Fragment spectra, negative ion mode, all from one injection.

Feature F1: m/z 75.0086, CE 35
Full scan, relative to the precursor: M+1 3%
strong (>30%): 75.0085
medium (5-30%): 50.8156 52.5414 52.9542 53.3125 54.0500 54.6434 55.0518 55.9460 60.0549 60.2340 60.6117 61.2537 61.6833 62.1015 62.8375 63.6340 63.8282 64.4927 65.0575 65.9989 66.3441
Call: Composition C2H3O3-; not identified further. A better scan would help confirm this. tR 63 s.

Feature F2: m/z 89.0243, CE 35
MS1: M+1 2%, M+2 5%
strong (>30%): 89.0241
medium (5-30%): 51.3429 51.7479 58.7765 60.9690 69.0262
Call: Best ion formula, uncertain: C3H5O3-. A better scan would help confirm this. tR 64 s.

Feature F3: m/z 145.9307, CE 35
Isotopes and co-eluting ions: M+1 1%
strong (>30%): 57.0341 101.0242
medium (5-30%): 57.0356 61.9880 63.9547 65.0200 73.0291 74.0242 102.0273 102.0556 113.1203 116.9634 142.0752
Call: Likely inorganic or metal-containing ion. A better scan would help confirm this. tR 66 s.

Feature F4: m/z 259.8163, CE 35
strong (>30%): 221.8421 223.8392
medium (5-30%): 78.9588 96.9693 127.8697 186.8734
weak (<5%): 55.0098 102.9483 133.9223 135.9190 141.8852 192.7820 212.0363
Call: Likely inorganic or metal-containing ion. tR 58 s.

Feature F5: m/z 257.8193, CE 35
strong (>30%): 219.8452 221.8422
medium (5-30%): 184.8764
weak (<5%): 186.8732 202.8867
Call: Likely inorganic or metal-containing ion. tR 62 s.

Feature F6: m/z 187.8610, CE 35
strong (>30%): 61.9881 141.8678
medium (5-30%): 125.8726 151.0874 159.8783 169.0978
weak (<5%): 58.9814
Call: Likely inorganic or metal-containing ion. tR 66 s.

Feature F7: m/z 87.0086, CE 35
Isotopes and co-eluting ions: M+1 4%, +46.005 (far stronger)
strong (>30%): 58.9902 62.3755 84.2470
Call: Best ion formula, uncertain: C3H3O3-. This ion alone may not settle the call. Much of the strong signal is not assigned to this ion. tR 60 s.

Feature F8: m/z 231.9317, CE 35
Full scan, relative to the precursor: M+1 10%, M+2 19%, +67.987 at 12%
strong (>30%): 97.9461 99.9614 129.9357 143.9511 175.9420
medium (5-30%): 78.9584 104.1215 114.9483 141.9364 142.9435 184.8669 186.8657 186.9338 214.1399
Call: Likely inorganic or metal-containing ion. tR 58 s.

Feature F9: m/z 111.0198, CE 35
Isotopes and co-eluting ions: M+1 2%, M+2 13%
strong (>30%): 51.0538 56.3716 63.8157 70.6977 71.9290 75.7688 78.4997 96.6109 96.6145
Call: Best ion formula, uncertain: C4H3N2O2-. A better scan would help confirm this. Much of the strong signal is not assigned to this ion. tR 63 s.

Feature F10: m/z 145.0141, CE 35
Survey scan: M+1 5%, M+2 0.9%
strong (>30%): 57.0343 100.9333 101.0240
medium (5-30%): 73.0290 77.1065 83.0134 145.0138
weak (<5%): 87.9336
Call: Mass differences fit CO2 to 101.0240. Assigned ions: 101.0240 C4H5O3-, 57.0343 C3H5O-. Tentatively Alpha-ketoglutaric acid, O=C(O)CCC(=O)C(=O)O (C5H6O5, [M-H]-). tR 67 s.
Candidates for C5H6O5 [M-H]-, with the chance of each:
- 51% Alpha-ketoglutaric acid, O=C(O)CCC(=O)C(=O)O
- 3% 2-formyl-2-methylpropanedioic acid, CC(C=O)(C(=O)O)C(=O)O
- 46% other

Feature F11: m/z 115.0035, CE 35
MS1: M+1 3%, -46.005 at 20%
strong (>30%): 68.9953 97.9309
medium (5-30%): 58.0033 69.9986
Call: Composition C4H3O4-; not identified further. A better scan would help confirm this. tR 61 s.

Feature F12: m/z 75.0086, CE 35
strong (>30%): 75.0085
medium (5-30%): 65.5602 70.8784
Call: Composition C2H3O3-; not identified further. A better scan would help confirm this. tR 57 s.

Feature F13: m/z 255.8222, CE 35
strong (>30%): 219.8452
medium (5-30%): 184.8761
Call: Likely inorganic or metal-containing ion. tR 59 s.

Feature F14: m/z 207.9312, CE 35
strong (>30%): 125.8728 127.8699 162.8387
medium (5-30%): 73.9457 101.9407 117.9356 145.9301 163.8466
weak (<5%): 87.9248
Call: Likely inorganic or metal-containing ion. The spectrum may be mixed. tR 59 s.

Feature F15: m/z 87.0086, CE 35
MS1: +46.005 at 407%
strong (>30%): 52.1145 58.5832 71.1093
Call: Best ion formula, uncertain: C3H3O3-. This ion alone may not settle the call. Much of the strong signal is not assigned to this ion. tR 65 s.

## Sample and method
Species: Vibrio cholerae
Acquired on: Thermo Fusion Orbitrap
Run details: strain: N16961 background; method: rp neg; material: bacterial cells; factor: mutanat; sample source: Bacterial origin
Data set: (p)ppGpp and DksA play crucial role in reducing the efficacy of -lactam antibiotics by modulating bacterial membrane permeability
